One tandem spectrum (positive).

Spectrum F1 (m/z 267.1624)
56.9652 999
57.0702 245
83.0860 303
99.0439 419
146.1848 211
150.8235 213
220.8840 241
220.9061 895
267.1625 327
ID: Small ions: 83.0860 C6H11+, 57.0702 C4H9+. RT 7.5 min.

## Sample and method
Source: Mus musculus
Acquired on: Q Exactive
Preparation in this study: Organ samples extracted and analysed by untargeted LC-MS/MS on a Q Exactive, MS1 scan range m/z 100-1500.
Sex: female
Material: trachea
Data set: ABX 3D Mouse Plates 22-28
